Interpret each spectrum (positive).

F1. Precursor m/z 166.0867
  84.9611  0.100
  120.0811  1.000 <C8H10N+ phenylalanine immonium>
  121.0844  0.136
  125.9866  0.037
  131.0499  0.056 <C9H7O+ loss of H2O + NH3>
  149.0608  0.041 <C9H9O2+ loss of NH3>
  151.0938  0.037
  162.0075  0.052
  166.0850  0.579 <C9H12NO2+ (precursor)>
Result: C9H11NO2, seen as [M+H]+; assigned to Phenylalanine, NC(Cc1ccccc1)C(=O)O. Likely class: Carboxylic acids and derivatives. A better scan would help confirm this. Estimated probability 0.92. RT 1.0 min.
Structure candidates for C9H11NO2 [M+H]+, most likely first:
Phenylalanine, NC(Cc1ccccc1)C(=O)O, p=0.92
none of these, p=0.08

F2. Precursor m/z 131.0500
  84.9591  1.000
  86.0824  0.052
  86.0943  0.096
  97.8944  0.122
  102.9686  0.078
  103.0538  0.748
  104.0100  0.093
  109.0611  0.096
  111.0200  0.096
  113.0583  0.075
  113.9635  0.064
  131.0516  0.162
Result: The ion is C9H7O+. A better scan would help confirm this. Much of the strong signal is not assigned to this ion. RT 1.1 min.

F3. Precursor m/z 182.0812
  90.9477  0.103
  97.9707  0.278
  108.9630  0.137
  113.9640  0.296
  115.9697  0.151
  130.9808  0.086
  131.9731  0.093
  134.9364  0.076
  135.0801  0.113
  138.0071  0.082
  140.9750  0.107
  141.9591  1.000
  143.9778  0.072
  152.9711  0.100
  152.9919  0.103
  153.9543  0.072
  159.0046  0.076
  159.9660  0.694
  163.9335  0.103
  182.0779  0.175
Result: Tentative composition C9H12NO3+. May be an in-source fragment. Much of the strong signal is not assigned to this ion. RT 1.5 min.

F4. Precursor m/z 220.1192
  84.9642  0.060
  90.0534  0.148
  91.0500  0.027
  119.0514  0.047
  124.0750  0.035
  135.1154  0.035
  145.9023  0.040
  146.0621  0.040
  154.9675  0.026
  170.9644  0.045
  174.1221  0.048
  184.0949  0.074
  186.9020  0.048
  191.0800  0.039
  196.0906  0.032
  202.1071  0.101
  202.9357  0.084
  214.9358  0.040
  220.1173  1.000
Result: The ion is C9H18NO5+. A better scan would help confirm this. RT 1.8 min.

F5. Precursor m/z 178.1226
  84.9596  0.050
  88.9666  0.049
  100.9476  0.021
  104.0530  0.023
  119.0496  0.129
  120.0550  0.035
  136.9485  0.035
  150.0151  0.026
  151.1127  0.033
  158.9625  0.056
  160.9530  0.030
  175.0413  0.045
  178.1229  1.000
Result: Tentative composition C11H16NO+. RT 1.8 min.

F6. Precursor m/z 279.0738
  86.0586  0.070
  95.0507  0.077
  115.0761  0.074
  121.1002  0.079
  137.0087  0.077
  139.0789  0.079
  142.0826  0.082
  143.0015  0.062
  144.0881  0.062
  145.0145  0.072
  145.0453  0.053
  148.0041  0.070
  163.0274  0.307
  179.0925  0.065
  189.0428  0.156 <C11H6N2Na+ loss of C3H6O3>
  193.1409  0.070
  205.0417  0.065
  207.0533  0.259 <C11H8N2NaO+ loss of C3H4O2>
  223.0589  0.082
  233.0300  0.060
  233.0695  0.432 <C13H10N2NaO+ loss of CH2O2>
  236.1157  0.062
  236.9383  0.055
  251.0332  0.082
  251.0807  1.000
  273.0316  0.058
  277.1258  0.065
  279.0754  0.379 <C14H12N2NaO3+ (precursor)>
Result: Tentative composition C14H12N2NaO3+. This ion alone may not settle the call. Estimated probability 0.68. RT 2.0 min.

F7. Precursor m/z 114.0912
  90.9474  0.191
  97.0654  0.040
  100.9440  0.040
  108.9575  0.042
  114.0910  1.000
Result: Reads as inorganic or metal-containing ion. Estimated probability 0.80. RT 2.1 min.

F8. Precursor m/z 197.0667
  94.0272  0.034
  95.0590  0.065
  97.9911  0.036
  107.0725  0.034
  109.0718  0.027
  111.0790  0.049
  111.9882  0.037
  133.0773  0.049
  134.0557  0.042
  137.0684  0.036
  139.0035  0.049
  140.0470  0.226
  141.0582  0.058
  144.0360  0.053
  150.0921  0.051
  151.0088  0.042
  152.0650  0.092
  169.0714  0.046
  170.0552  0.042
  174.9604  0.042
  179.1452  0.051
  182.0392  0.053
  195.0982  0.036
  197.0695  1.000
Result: Neutral losses: HCN to 170.0552, CO to 169.0714. RT 2.2 min.

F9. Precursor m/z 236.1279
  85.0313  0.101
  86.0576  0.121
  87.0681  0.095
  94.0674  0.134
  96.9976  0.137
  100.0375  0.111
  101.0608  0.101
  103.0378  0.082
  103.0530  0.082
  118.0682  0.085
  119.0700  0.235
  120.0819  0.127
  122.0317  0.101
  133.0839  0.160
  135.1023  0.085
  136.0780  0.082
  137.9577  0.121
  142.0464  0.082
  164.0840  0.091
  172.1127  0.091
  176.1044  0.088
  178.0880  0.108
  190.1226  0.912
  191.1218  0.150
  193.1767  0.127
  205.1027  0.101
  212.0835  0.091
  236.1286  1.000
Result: The ion is C13H18NO3+. RT 2.2 min.

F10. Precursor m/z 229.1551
  86.0951  0.562
  111.0440  0.092 <C6H7O2+>
  116.0697  1.000 <C5H10NO2+>
  126.0603  0.076
  127.9862  0.089
  153.9786  0.078
  163.9386  0.070
  166.0318  0.059
  166.0881  0.065
  168.1943  0.070
  181.9429  0.073
  181.9670  0.065
  182.0941  0.108 <C10H14O3+•>
  182.1300  0.243
  183.1319  0.084
  184.1352  0.092
  186.9608  0.119
  186.9833  0.084
  200.0526  0.086
  205.1169  0.073
  207.0547  0.097
  210.0531  0.084
  210.0834  0.068
  210.1191  0.100
  211.1035  0.062
  212.1042  0.065
  224.0854  0.068
  229.1559  0.333 <C11H21N2O3+ (precursor)>
Result: Likely formula C11H20N2O3 ([M+H]+, ion C11H21N2O3+). Likely class: Carboxylic acids and derivatives. Estimated probability 0.83. RT 2.2 min.
Structure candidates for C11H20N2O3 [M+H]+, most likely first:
H-Ile-Pro-OH, CCC(C)C(N)C(=O)N1CCCC1C(=O)O, p=0.08
Leucylproline, CC(C)CC(N)C(=O)N1CCCC1C(=O)O, p=0.07
none of these, p=0.85

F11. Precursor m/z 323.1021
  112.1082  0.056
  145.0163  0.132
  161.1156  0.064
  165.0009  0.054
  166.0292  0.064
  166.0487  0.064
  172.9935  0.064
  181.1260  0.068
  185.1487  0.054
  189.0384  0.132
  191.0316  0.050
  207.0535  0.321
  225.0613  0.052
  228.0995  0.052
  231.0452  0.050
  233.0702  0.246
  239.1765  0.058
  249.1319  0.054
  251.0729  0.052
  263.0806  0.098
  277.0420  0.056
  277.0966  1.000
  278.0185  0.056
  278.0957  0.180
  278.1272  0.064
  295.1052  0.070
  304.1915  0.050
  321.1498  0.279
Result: Tentative composition C11H20N2O7P+. A better scan would help confirm this. RT 2.3 min.

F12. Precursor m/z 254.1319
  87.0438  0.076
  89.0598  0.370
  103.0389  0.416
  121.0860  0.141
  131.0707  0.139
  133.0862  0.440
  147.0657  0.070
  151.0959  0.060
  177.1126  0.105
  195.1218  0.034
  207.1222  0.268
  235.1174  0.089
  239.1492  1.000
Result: Unassigned. RT 2.3 min.

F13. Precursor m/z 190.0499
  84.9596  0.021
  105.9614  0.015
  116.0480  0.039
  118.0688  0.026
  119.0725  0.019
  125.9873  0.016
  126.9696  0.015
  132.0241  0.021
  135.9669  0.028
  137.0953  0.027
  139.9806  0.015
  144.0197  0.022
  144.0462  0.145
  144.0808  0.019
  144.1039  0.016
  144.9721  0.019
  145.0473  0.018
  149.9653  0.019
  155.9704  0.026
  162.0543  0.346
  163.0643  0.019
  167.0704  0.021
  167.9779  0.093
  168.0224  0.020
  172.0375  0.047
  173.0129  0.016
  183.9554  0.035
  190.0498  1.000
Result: The ion is C10H8NO3+. A better scan would help confirm this. RT 2.3 min.

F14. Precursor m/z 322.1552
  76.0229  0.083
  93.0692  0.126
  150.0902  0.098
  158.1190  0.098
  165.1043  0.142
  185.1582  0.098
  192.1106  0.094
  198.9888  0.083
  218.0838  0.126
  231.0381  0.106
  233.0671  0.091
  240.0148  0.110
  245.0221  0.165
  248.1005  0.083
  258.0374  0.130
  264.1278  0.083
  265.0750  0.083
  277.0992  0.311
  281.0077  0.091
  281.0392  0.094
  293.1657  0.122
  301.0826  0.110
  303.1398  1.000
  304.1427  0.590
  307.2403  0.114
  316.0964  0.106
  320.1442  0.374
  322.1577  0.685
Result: Tentative composition C19H20N3O2+. RT 2.3 min.

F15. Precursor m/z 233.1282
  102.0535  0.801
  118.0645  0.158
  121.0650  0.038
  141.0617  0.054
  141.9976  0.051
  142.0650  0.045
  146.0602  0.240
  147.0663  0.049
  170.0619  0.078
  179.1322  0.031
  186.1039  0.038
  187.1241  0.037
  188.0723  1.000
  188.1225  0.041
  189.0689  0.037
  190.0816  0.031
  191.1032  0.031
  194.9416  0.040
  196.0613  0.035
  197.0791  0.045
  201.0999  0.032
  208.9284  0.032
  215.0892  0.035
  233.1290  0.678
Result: The ion is C13H17N2O2+. A better scan would help confirm this. RT 2.3 min.

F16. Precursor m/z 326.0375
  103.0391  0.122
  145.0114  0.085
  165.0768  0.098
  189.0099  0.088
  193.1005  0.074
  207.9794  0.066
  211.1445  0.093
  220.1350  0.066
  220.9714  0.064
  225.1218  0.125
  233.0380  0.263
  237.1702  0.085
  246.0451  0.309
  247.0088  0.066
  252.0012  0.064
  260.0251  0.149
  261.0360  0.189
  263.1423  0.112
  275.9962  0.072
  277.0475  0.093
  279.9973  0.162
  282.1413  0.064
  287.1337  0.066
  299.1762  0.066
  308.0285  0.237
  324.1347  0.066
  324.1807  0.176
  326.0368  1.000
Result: [M+H]+ of C11H11N5O3S2, probably Urothion, CSc1c(C(O)CO)sc2nc3nc(N)[nH]c(=O)c3nc12. RT 2.4 min.

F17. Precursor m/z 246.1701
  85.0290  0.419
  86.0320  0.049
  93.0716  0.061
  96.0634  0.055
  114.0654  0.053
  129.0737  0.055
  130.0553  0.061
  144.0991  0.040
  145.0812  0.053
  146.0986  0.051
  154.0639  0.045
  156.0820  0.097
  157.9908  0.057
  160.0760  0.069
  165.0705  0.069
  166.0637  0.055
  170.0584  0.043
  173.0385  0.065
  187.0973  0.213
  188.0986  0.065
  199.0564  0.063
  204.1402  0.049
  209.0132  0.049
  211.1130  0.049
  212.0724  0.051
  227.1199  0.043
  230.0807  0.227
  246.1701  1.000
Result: The ion is C12H24NO4+. RT 2.4 min.

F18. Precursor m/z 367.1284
  97.0644  0.030
  148.1114  0.035
  154.0847  0.030
  163.0237  0.070
  165.0345  0.041
  167.0813  0.035
  181.0321  0.032
  189.0442  0.116
  207.0555  0.120 <C13H7N2O+>
  233.0666  0.040
  251.0730  0.034
  252.0836  0.079
  253.0695  0.030
  259.0819  0.058
  275.1511  0.030
  277.0953  0.197 <C14H15NO5+•>
  297.0967  0.036
  303.1060  0.039
  321.1230  1.000 <C19H17N2O3+ loss of CH2O2>
  322.1254  0.041
  323.1305  0.049
  324.1217  0.032
  324.2124  0.043
  345.3629  0.034
  364.2516  0.032
  365.1768  0.105
Result: Tentative composition C20H19N2O5+. A better scan would help confirm this. Estimated probability 0.79. RT 2.4 min.

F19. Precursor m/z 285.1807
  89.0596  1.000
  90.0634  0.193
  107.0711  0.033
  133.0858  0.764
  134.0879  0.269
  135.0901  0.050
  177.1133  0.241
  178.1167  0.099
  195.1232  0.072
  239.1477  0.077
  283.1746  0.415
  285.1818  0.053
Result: Tentative composition C14H25N2O4+. This ion alone may not settle the call. Estimated probability 0.85. RT 2.4 min.

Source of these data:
Species: Homo sapiens
Mass spectrometer: maXis
Study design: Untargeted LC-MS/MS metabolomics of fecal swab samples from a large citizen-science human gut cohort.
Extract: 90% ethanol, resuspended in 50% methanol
Clinical group: healthy
Material: feces
Title: AmericanGut3K dataset
Tags: Fecal
